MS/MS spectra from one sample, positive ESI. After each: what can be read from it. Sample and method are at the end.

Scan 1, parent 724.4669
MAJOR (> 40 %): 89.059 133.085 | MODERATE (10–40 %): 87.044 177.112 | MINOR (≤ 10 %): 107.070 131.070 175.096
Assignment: Best ion formula, uncertain: C32H70NO16+. Estimated probability 0.59. RT = 4.4 min.
Structure candidates for C32H66O16 [M+NH4]+, most likely first: OCCOCCOCCOCCOCCOCCOCCOCCCCOCCOCCOCCOCCOCCOCCOCCO (in silico) 0.11; CCOCCOCCOCCOCCOCCOCCOCCOCCOCCOCCOCCOCCOCCOCCOCCO 0.04; not listed 0.85
Peaks: 177.112 C8H17O4+; 133.085 C6H13O3+; 131.070 C6H11O3+; 107.070 C4H11O3+; 89.059 C4H9O2+; 87.044 C4H7O2+

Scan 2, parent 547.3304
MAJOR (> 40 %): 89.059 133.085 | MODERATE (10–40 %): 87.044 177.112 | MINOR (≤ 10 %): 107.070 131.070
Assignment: Likely dodecaethylene glycol, OCCOCCOCCOCCOCCOCCOCCOCCOCCOCCOCCOCCO (C24H50O13, [M+H]+). Estimated probability 0.84. RT = 4.0 min.
Structure candidates for C24H50O13 [M+H]+, most likely first: dodecaethylene glycol, OCCOCCOCCOCCOCCOCCOCCOCCOCCOCCOCCOCCO 0.84; not listed 0.16
Peaks: 177.112 C8H17O4+; 133.085 C6H13O3+; 107.070 C4H11O3+; 89.059 C4H9O2+; 87.044 C4H7O2+

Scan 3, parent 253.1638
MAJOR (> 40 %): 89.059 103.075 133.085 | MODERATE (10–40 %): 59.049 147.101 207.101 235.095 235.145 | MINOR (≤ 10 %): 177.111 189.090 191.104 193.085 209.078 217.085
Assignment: Likely 2,5,8,11,14-Pentaoxahexadecan-16-ol, COCCOCCOCCOCCOCCO (C11H24O6, [M+H]+). Class: Organooxygen compounds. Estimated probability 0.79. RT = 3.0 min.
Structure candidates for C11H24O6 [M+H]+, most likely first: 2,5,8,11,14-Pentaoxahexadecan-16-ol, COCCOCCOCCOCCOCCO 0.79; not listed 0.21
Peaks: 177.111 C8H17O4+; 147.101 C7H15O3+; 133.085 C6H13O3+; 103.075 C5H11O2+; 89.059 C4H9O2+; 59.049 C3H7O+

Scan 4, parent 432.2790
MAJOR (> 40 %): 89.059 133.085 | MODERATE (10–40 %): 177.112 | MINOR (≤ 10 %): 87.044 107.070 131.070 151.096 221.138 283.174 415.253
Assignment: Likely Nonaethylene glycol, OCCOCCOCCOCCOCCOCCOCCOCCOCCO (C18H38O10, [M+NH4]+). Class: Organooxygen compounds. Estimated probability 0.88. RT = 3.4 min.
Structure candidates for C18H38O10 [M+NH4]+, most likely first: Nonaethylene glycol, OCCOCCOCCOCCOCCOCCOCCOCCOCCO 0.88; not listed 0.12
Peaks: 415.253 C18H39O10+; 177.112 C8H17O4+; 133.085 C6H13O3+; 107.070 C4H11O3+; 89.059 C4H9O2+; 87.044 C4H7O2+

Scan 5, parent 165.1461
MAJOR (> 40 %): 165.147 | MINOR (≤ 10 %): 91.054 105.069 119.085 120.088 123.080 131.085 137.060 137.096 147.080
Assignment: The ion is C11H18N+. What was isolated is the M+1 isotope of that ion. RT = 2.9 min

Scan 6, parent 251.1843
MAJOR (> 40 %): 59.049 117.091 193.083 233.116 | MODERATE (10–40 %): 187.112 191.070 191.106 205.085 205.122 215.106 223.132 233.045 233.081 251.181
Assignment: [M+H]+ of C12H26O5; a weak lead is Tetrapropylene glycol, CC(O)COC(C)COC(C)COC(C)CO or something close to it. RT = 4.1 min

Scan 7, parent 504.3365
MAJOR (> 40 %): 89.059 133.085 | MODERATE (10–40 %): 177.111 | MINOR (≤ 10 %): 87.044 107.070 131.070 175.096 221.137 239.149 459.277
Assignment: [M+NH4]+ of C22H46O11; best candidate, uncertain: CCOCCOCCOCCOCCOCCOCCOCCOCCOCCOCCO. Class: Organooxygen compounds. Estimated probability 0.64. RT = 3.6 min.
Structure candidates for C22H46O11 [M+NH4]+, most likely first: CCOCCOCCOCCOCCOCCOCCOCCOCCOCCOCCO 0.64; OCCOCCOCCOCCOCCCCOCCOCCOCCOCCOCCO 0.03; not listed 0.33
Peaks: 177.111 C8H17O4+; 133.085 C6H13O3+; 131.070 C6H11O3+; 107.070 C4H11O3+; 89.059 C4H9O2+; 87.044 C4H7O2+

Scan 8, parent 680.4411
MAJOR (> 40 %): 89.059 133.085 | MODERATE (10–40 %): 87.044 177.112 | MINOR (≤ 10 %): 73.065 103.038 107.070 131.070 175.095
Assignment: C30H66NO15+; most likely C30H62O15 as [M+NH4]+. No structure assigned. Estimated probability 0.87. RT = 4.3 min.
Structure candidates for C30H62O15 [M+NH4]+, most likely first: CCOCCOCCOCCOCCOCCOCCOCCOCCOCCOCCOCCOCCOCCOCCO 0.43; OCCOCCOCCOCCOCCOCCOCCCCOCCOCCOCCOCCOCCOCCOCCO 0.17; not listed 0.40
Peaks: 177.112 C8H17O4+; 133.085 C6H13O3+; 131.070 C6H11O3+; 107.070 C4H11O3+; 89.059 C4H9O2+; 87.044 C4H7O2+

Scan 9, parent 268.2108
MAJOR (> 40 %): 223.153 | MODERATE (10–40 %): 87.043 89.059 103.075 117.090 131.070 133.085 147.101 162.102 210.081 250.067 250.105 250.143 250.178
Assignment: C12H30NO5+; most likely C12H26O5 as [M+NH4]+. No structure assigned. Class: Organooxygen compounds. Estimated probability 0.89. RT = 3.2 min.
Structure candidates for C12H26O5 [M+NH4]+, most likely first: 3,6,9,12,15-Pentaoxaheptadecane, CCOCCOCCOCCOCCOCC 0.10; not listed 0.90
Peaks: 223.153 C10H23O5+; 147.101 C7H15O3+; 133.085 C6H13O3+; 131.070 C6H11O3+; 117.090 C6H13O2+; 103.075 C5H11O2+; 89.059 C4H9O2+; 87.043 C4H7O2+

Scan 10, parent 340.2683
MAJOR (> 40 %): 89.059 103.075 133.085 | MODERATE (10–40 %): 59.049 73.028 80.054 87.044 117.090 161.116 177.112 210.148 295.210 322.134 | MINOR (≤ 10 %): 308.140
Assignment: Best ion formula, uncertain: C16H38NO6+. Estimated probability 0.57. RT = 4.4 min.
Peaks: 295.210 C14H31O6+; 177.112 C8H17O4+; 161.116 C8H17O3+; 133.085 C6H13O3+; 117.090 C6H13O2+; 103.075 C5H11O2+; 89.059 C4H9O2+; 87.044 C4H7O2+; 73.028 C3H5O2+; 59.049 C3H7O+

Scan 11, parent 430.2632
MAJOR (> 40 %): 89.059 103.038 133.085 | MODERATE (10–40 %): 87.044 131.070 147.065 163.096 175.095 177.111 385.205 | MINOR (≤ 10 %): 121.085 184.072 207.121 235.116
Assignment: [M+NH4]+ of C18H36O10; best candidate, uncertain: CCOC(=O)COCCOCCOCCOCCOCCOCCOCCO. Class: Carboxylic acids and derivatives. Estimated probability 0.68. RT = 3.3 min.
Structure candidates for C18H36O10 [M+NH4]+, most likely first: CCOC(=O)COCCOCCOCCOCCOCCOCCOCCO 0.68; COC(=O)CCOCCOCCOCCOCCOCCOCCOCCO 0.05; not listed 0.27
Peaks: 385.205 C16H33O10+; 235.116 C10H19O6+; 207.121 C9H19O5+; 177.111 C8H17O4+; 175.095 C8H15O4+; 163.096 C7H15O4+; 147.065 C6H11O4+; 133.085 C6H13O3+; 131.070 C6H11O3+; 121.085 C5H13O3+; 103.038 C4H7O3+; 89.059 C4H9O2+; 87.044 C4H7O2+

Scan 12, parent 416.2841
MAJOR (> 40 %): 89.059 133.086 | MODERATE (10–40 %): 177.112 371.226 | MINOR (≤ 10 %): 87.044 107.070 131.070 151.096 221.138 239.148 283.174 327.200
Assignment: C18H42NO9+; most likely C18H38O9 as [M+NH4]+. No structure assigned. Class: Organooxygen compounds. Estimated probability 0.84. RT = 3.1 min.
Structure candidates for C18H38O9 [M+NH4]+, most likely first: 3,6,9,12,15,18,21,24-octaoxahexacosan-1-ol, CCOCCOCCOCCOCCOCCOCCOCCOCCO 0.41; not listed 0.59
Peaks: 371.226 C16H35O9+; 327.200 C14H31O8+; 283.174 C12H27O7+; 177.112 C8H17O4+; 133.086 C6H13O3+; 107.070 C4H11O3+; 89.059 C4H9O2+

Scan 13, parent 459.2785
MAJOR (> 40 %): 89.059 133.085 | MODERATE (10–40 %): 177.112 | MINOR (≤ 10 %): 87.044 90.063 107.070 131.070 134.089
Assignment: [M+H]+ of C20H42O11; best candidate, uncertain: decaethylene glycol, OCCOCCOCCOCCOCCOCCOCCOCCOCCOCCO. Estimated probability 0.70. RT = 3.7 min.
Structure candidates for C20H42O11 [M+H]+, most likely first: decaethylene glycol, OCCOCCOCCOCCOCCOCCOCCOCCOCCOCCO 0.70; not listed 0.30
Peaks: 177.112 C8H17O4+; 133.085 C6H13O3+; 107.070 C4H11O3+; 89.059 C4H9O2+; 87.044 C4H7O2+

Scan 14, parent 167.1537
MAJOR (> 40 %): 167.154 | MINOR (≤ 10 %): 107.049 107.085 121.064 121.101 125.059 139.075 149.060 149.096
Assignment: The ion is C10H19N2+. Another ion of the same compound would help confirm this. RT = 3.2 min

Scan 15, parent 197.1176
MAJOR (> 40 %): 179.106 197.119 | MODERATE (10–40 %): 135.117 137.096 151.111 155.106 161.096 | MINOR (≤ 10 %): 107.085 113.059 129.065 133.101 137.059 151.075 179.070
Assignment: Mass differences fit H2O to 179.106, C2H2O to 155.106, CH2O2 to 151.111, C2H4O2 to 137.096. Fragments with one fitting formula: 155.106 C9H15O2+, 151.111 C10H15O+, 151.075 C9H11O2+, 137.096 C9H13O+, 137.059 C8H9O2+, 135.117 C10H15+, 133.101 C10H13+, 113.059 C6H9O2+, 107.085 C8H11+. RT = 4.5 min

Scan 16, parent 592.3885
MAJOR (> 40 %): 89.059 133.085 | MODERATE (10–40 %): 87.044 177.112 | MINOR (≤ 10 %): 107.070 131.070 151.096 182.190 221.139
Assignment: C26H58NO13+; most likely C26H54O13 as [M+NH4]+. No structure assigned. Class: Organooxygen compounds. Estimated probability 0.76. RT = 4.0 min.
Structure candidates for C26H54O13 [M+NH4]+, most likely first: CCOCCOCCOCCOCCOCCOCCOCCOCCOCCOCCOCCOCCO 0.43; OCCOCCOCCOCCOCCOCCCCOCCOCCOCCOCCOCCOCCO 0.05; not listed 0.52
Peaks: 182.190 C12H24N+; 177.112 C8H17O4+; 133.085 C6H13O3+; 131.070 C6H11O3+; 107.070 C4H11O3+; 89.059 C4H9O2+; 87.044 C4H7O2+

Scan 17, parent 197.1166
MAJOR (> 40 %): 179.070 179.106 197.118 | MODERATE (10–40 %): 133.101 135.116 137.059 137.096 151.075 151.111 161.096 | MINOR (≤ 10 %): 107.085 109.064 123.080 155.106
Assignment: Likely Loliolide, CC1(C)CC(O)CC2(C)OC(=O)C=C12 or a close isomer (C11H16O3, [M+H]+). Class: Benzofurans. Estimated probability 0.82. RT = 4.0 min.
Structure candidates for C11H16O3 [M+H]+, most likely first: Loliolide, CC1(C)CC(O)CC2(C)OC(=O)C=C12 0.43; not listed 0.57
Peaks: 197.118 precursor; 179.106 C11H15O2+; 161.096 C11H13O+; 155.106 C9H15O2+; 151.111 C10H15O+; 151.075 C9H11O2+; 137.096 C9H13O+; 137.059 C8H9O2+; 135.116 C10H15+; 133.101 C10H13+; 123.080 C8H11O+; 109.064 C7H9O+; 107.085 C8H11+

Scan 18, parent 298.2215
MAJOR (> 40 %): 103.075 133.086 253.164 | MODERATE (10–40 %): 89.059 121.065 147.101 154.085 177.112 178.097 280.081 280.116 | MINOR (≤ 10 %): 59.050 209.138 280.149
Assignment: C13H32NO6+; most likely C13H28O6 as [M+NH4]+. No structure assigned. Estimated probability 0.89. RT = 2.9 min.
Peaks: 253.164 C11H25O6+; 209.138 C9H21O5+; 154.085 C8H12NO2+; 147.101 C7H15O3+; 133.086 C6H13O3+; 121.065 C8H9O+; 103.075 C5H11O2+; 89.059 C4H9O2+; 59.050 C3H7O+

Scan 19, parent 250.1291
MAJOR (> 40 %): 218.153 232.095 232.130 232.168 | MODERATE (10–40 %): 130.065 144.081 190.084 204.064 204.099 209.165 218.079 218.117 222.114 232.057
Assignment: Fragments with one fitting formula: 130.065 C9H8N+. RT = 3.6 min

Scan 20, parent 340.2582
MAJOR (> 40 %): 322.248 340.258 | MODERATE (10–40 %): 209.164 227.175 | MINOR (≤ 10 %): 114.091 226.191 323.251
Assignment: Likely O=C1CCCCCNC(=O)CCCCCNC(=O)CCCCCN1 (C18H33N3O3, [M+H]+). Class: Lactams. Estimated probability 0.75. RT = 3.3 min.
Structure candidates for C18H33N3O3 [M+H]+, most likely first: O=C1CCCCCNC(=O)CCCCCNC(=O)CCCCCN1 0.75; not listed 0.25
Peaks: 340.258 precursor; 322.248 C18H32N3O2+; 227.175 C12H23N2O2+; 209.164 C12H21N2O+

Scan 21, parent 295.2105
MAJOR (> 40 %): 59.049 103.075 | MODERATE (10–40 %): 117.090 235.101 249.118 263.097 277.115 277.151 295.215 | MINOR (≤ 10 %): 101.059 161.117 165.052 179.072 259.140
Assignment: C14H31O6+; most likely C14H30O6 as [M+H]+. No structure assigned. Class: Organooxygen compounds. A better scan would help confirm this. Estimated probability 0.88. RT = 4.4 min.
Peaks: 161.117 C8H17O3+; 117.090 C6H13O2+; 103.075 C5H11O2+; 101.059 C5H9O2+; 59.049 C3H7O+

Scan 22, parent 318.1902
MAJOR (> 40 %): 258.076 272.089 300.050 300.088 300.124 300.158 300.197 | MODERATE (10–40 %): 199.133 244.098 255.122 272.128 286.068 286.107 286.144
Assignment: Best ion formula, uncertain: C15H28NO6+. A better scan would help confirm this. RT = 3.4 min

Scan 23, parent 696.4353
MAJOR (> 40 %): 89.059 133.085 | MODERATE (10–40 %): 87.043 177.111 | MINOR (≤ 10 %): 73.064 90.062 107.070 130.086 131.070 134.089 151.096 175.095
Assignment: Likely HO-PEG15-OH, OCCOCCOCCOCCOCCOCCOCCOCCOCCOCCOCCOCCOCCOCCOCCO (C30H62O16, [M+NH4]+). Class: Organooxygen compounds. Estimated probability 0.89. RT = 4.4 min.
Structure candidates for C30H62O16 [M+NH4]+, most likely first: HO-PEG15-OH, OCCOCCOCCOCCOCCOCCOCCOCCOCCOCCOCCOCCOCCOCCOCCO 0.89; not listed 0.11
Peaks: 177.111 C8H17O4+; 175.095 C8H15O4+; 133.085 C6H13O3+; 131.070 C6H11O3+; 107.070 C4H11O3+; 89.059 C4H9O2+; 87.043 C4H7O2+

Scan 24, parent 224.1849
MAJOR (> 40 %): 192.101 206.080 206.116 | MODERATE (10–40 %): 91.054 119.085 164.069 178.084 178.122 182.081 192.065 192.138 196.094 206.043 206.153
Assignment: Unassigned. RT = 2.8 min

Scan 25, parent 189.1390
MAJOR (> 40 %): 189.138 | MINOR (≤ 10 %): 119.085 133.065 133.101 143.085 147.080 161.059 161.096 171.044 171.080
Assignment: Fragments with one fitting formula: 143.085 C11H11+, 133.101 C10H13+, 119.085 C9H11+. RT = 3.9 min

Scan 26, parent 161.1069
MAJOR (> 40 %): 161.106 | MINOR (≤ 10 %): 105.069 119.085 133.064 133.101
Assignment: C10H13N2+; most likely C10H12N2 as [M+H]+. No structure assigned. RT = 3.2 min

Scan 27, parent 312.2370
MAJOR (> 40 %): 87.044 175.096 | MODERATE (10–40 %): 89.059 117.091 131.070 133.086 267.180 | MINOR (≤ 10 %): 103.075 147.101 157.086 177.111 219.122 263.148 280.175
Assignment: C14H34NO6+; most likely C14H30O6 as [M+NH4]+. No structure assigned. Estimated probability 0.74. RT = 3.6 min.
Peaks: 267.180 C12H27O6+; 157.086 C8H13O3+; 147.101 C7H15O3+; 133.086 C6H13O3+; 131.070 C6H11O3+; 117.091 C6H13O2+; 103.075 C5H11O2+; 89.059 C4H9O2+; 87.044 C4H7O2+

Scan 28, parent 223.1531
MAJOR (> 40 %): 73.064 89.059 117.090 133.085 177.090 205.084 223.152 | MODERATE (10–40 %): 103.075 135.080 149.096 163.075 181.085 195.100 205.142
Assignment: Likely 3,6,9,12-Tetraoxatetradecan-1-ol, CCOCCOCCOCCOCCO (C10H22O5, [M+H]+). Class: Organooxygen compounds. Estimated probability 0.73. RT = 3.2 min.
Structure candidates for C10H22O5 [M+H]+, most likely first: 3,6,9,12-Tetraoxatetradecan-1-ol, CCOCCOCCOCCOCCO 0.73; not listed 0.27
Peaks: 223.152 precursor; 205.142 C10H21O4+; 135.080 C9H11O+; 133.085 C6H13O3+; 117.090 C6H13O2+; 103.075 C5H11O2+; 89.059 C4H9O2+; 73.064 C4H9O+

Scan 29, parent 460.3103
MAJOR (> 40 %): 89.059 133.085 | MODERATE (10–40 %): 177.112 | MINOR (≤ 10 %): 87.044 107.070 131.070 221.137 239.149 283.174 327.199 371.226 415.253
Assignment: [M+NH4]+ of C20H42O10; best candidate, uncertain: PEG-10EO, CCOCCOCCOCCOCCOCCOCCOCCOCCOCCO. Class: Organooxygen compounds. Estimated probability 0.55. RT = 3.4 min.
Structure candidates for C20H42O10 [M+NH4]+, most likely first: PEG-10EO, CCOCCOCCOCCOCCOCCOCCOCCOCCOCCO 0.55; not listed 0.45
Peaks: 415.253 C18H39O10+; 177.112 C8H17O4+; 133.085 C6H13O3+; 107.070 C4H11O3+; 89.059 C4H9O2+; 87.044 C4H7O2+

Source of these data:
Source given for the study: environmental samples
MS platform: LTQ Orbitrap Elite
Study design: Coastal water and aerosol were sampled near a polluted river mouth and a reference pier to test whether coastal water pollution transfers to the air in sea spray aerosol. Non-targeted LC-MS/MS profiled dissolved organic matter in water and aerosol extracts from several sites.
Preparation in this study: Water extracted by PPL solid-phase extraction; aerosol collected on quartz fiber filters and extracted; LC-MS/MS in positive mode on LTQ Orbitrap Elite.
Setting: coastal air
Site: Imperial Beach
Method: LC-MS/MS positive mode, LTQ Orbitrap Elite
Latitude and longitude as deposited: 32.58 N, 117.13 W
Material: aerosol
Study: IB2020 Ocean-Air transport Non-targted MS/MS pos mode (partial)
